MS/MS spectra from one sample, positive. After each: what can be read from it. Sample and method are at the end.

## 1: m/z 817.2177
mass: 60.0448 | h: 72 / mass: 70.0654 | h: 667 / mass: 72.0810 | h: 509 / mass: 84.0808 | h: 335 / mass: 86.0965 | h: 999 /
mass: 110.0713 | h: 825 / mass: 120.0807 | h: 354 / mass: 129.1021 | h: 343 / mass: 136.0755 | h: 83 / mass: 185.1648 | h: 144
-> Small ions: 136.0755 C8H10NO+, 129.1021 C6H13N2O+, 120.0807 C8H10N+, 110.0713 C5H8N3+, 86.0965 C5H12N+, 84.0808 C5H10N+, 72.0810 C4H10N+, 70.0654 C4H8N+, 60.0448 C2H6NO+. Commonly read as 120.0807 (phenylalanine immonium), 110.0713 (histidine immonium), 86.0965 (leucine or isoleucine immonium), though other structures fit. Eluted at 4.4 min.

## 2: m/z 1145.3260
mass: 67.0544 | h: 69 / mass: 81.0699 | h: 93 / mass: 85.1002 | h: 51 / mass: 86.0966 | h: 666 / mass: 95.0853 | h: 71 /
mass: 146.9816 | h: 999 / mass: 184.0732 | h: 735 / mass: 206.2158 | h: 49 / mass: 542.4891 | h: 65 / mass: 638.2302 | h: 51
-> Small ions: 95.0853 C7H11+, 86.0966 C5H12N+, 81.0699 C6H9+, 67.0544 C5H7+. Eluted at 8.7 min.

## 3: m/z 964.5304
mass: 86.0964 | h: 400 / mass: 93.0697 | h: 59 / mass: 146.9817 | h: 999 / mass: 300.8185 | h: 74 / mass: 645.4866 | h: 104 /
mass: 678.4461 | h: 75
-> Small ions: 93.0697 C7H9+, 86.0964 C5H12N+. Commonly read as 86.0964 (leucine or isoleucine immonium), though other structures fit. Eluted at 9.3 min.

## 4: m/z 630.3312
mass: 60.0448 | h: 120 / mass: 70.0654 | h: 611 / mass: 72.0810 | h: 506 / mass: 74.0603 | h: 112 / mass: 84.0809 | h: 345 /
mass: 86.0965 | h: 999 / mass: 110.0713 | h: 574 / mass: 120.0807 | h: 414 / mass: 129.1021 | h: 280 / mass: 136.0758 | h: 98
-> Small ions: 136.0758 C8H10NO+, 129.1021 C6H13N2O+, 120.0807 C8H10N+, 110.0713 C5H8N3+, 86.0965 C5H12N+, 84.0809 C5H10N+, 74.0603 C3H8NO+, 72.0810 C4H10N+, 70.0654 C4H8N+, 60.0448 C2H6NO+. Commonly read as 120.0807 (phenylalanine immonium), 110.0713 (histidine immonium), 86.0965 (leucine or isoleucine immonium), though other structures fit. Eluted at 4.4 min.

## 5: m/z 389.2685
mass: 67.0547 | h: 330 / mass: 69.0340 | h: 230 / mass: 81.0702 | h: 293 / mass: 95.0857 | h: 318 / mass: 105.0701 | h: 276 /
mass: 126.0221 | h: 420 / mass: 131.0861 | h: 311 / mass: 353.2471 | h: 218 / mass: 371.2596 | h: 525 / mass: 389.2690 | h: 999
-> The ion is C24H37O4+. Eluted at 6.7 min.
Assigned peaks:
- 389.2690 precursor
- 353.2471 C24H33O2+ (loss of 2 H2O)
- 131.0861 C10H11+
- 105.0701 C8H9+
- 95.0857 C7H11+
- 81.0702 C6H9+
- 69.0340 C4H5O+
- 67.0547 C5H7+

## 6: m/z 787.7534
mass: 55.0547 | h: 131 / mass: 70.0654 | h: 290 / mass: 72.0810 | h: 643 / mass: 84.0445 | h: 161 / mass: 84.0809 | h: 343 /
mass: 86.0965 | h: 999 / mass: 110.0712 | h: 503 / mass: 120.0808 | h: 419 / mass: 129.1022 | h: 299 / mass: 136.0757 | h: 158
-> Small ions: 136.0757 C8H10NO+, 129.1022 C6H13N2O+, 120.0808 C8H10N+, 110.0712 C5H8N3+, 86.0965 C5H12N+, 84.0809 C5H10N+, 84.0445 C4H6NO+, 72.0810 C4H10N+, 70.0654 C4H8N+, 55.0547 C4H7+. Commonly read as 136.0757 (tyrosine immonium), 120.0808 (phenylalanine immonium), 110.0712 (histidine immonium), though other structures fit. Eluted at 4.8 min.

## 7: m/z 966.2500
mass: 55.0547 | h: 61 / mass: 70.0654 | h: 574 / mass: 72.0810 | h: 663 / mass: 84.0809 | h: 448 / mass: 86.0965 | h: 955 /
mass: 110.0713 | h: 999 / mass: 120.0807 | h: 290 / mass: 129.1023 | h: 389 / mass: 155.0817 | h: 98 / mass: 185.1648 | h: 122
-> Small ions: 155.0817 C7H11N2O2+, 129.1023 C6H13N2O+, 120.0807 C8H10N+, 110.0713 C5H8N3+, 86.0965 C5H12N+, 84.0809 C5H10N+, 72.0810 C4H10N+, 70.0654 C4H8N+, 55.0547 C4H7+. Commonly read as 120.0807 (phenylalanine immonium), 110.0713 (histidine immonium), 86.0965 (leucine or isoleucine immonium), though other structures fit. Eluted at 4.5 min.

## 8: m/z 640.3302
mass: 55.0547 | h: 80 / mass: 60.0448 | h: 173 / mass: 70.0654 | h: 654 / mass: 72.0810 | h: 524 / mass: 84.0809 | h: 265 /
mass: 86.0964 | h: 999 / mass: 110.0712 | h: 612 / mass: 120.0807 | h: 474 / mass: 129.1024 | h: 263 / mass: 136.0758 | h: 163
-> Small ions: 136.0758 C8H10NO+, 129.1024 C6H13N2O+, 120.0807 C8H10N+, 110.0712 C5H8N3+, 86.0964 C5H12N+, 84.0809 C5H10N+, 72.0810 C4H10N+, 70.0654 C4H8N+, 60.0448 C2H6NO+, 55.0547 C4H7+. Commonly read as 136.0758 (tyrosine immonium), 120.0807 (phenylalanine immonium), 110.0712 (histidine immonium), though other structures fit. Eluted at 4.6 min.

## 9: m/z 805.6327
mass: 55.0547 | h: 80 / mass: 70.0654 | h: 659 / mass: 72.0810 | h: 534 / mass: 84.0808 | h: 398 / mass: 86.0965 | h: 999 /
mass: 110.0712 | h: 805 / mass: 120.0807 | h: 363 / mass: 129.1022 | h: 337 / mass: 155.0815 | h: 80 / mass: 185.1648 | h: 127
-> Small ions: 155.0815 C7H11N2O2+, 129.1022 C6H13N2O+, 120.0807 C8H10N+, 110.0712 C5H8N3+, 86.0965 C5H12N+, 84.0808 C5H10N+, 72.0810 C4H10N+, 70.0654 C4H8N+, 55.0547 C4H7+. Commonly read as 120.0807 (phenylalanine immonium), 110.0712 (histidine immonium), 84.0808 (lysine or pipecolate immonium), though other structures fit. Eluted at 4.4 min.

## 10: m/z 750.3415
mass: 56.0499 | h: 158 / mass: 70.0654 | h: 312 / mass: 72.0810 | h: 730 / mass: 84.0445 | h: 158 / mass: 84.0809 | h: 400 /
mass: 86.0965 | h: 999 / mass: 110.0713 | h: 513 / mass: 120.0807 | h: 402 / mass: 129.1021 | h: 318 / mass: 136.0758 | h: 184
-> Small ions: 136.0758 C8H10NO+, 129.1021 C6H13N2O+, 120.0807 C8H10N+, 110.0713 C5H8N3+, 86.0965 C5H12N+, 84.0809 C5H10N+, 84.0445 C4H6NO+, 72.0810 C4H10N+, 70.0654 C4H8N+, 56.0499 C3H6N+. Commonly read as 136.0758 (tyrosine immonium), 120.0807 (phenylalanine immonium), 110.0713 (histidine immonium), though other structures fit. Eluted at 4.6 min.

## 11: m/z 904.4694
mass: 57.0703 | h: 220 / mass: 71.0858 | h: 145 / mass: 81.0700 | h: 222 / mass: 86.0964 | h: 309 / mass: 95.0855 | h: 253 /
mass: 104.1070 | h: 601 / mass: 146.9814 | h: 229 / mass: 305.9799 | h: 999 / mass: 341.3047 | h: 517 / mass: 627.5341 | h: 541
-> Small ions: 104.1070 C5H14NO+, 95.0855 C7H11+, 86.0964 C5H12N+, 81.0700 C6H9+, 71.0858 C5H11+, 57.0703 C4H9+. Commonly read as 104.1070 (choline), though other structures fit. Eluted at 8.1 min.

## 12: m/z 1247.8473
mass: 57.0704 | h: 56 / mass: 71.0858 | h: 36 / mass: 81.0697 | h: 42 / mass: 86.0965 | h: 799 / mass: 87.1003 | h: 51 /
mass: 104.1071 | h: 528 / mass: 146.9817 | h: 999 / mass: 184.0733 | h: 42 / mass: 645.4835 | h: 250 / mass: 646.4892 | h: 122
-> Small ions: 104.1071 C5H14NO+, 86.0965 C5H12N+, 57.0704 C4H9+. Commonly read as 104.1071 (choline), though other structures fit. Eluted at 6.9 min.

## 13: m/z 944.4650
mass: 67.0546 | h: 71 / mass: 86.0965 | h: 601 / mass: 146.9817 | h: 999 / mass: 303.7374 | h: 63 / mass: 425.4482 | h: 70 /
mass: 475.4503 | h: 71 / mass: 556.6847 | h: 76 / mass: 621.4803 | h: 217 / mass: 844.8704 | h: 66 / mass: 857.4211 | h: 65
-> Small ions: 86.0965 C5H12N+, 67.0546 C5H7+. Commonly read as 86.0965 (leucine or isoleucine immonium), though other structures fit. Eluted at 8.1 min.

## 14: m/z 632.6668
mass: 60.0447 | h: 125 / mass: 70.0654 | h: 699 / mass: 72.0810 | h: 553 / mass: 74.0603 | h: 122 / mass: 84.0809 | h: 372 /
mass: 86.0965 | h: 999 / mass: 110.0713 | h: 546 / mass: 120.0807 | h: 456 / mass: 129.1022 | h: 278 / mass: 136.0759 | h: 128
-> Small ions: 136.0759 C8H10NO+, 129.1022 C6H13N2O+, 120.0807 C8H10N+, 110.0713 C5H8N3+, 86.0965 C5H12N+, 84.0809 C5H10N+, 74.0603 C3H8NO+, 72.0810 C4H10N+, 70.0654 C4H8N+, 60.0447 C2H6NO+. Commonly read as 120.0807 (phenylalanine immonium), 110.0713 (histidine immonium), 86.0965 (leucine or isoleucine immonium), though other structures fit. Eluted at 4.4 min.

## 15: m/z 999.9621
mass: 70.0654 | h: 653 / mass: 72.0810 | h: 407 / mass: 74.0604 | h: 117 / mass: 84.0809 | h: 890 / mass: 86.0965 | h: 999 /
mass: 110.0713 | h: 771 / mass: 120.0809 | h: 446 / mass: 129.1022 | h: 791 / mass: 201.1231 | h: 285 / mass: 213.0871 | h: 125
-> Small ions: 129.1022 C6H13N2O+, 120.0809 C8H10N+, 110.0713 C5H8N3+, 86.0965 C5H12N+, 84.0809 C5H10N+, 74.0604 C3H8NO+, 72.0810 C4H10N+, 70.0654 C4H8N+. Commonly read as 120.0809 (phenylalanine immonium), 110.0713 (histidine immonium), 86.0965 (leucine or isoleucine immonium), though other structures fit. Eluted at 4.5 min.

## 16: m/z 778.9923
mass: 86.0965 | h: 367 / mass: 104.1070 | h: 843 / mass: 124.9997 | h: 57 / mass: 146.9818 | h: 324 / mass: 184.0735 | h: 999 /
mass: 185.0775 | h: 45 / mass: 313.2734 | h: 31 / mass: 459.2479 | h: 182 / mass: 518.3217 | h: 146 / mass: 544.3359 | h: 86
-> Small ions: 104.1070 C5H14NO+, 86.0965 C5H12N+. Commonly read as 104.1070 (choline), though other structures fit. Eluted at 6.3 min.

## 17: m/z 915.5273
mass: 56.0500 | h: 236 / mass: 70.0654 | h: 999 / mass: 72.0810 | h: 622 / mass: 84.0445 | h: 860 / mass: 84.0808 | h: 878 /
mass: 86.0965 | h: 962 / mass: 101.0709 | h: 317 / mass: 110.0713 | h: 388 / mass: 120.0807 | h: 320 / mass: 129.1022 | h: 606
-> Small ions: 129.1022 C6H13N2O+, 120.0807 C8H10N+, 110.0713 C5H8N3+, 101.0709 C4H9N2O+, 86.0965 C5H12N+, 84.0808 C5H10N+, 84.0445 C4H6NO+, 72.0810 C4H10N+, 70.0654 C4H8N+, 56.0500 C3H6N+. Commonly read as 120.0807 (phenylalanine immonium), 110.0713 (histidine immonium), 86.0965 (leucine or isoleucine immonium), though other structures fit. Eluted at 5.4 min.

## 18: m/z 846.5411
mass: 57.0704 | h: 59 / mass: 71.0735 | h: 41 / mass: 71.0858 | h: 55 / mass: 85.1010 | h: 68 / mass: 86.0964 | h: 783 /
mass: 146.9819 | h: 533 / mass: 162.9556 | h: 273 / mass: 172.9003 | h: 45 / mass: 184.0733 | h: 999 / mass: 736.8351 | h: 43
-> Small ions: 86.0964 C5H12N+, 85.1010 C6H13+, 71.0858 C5H11+, 57.0704 C4H9+. Eluted at 8.4 min.
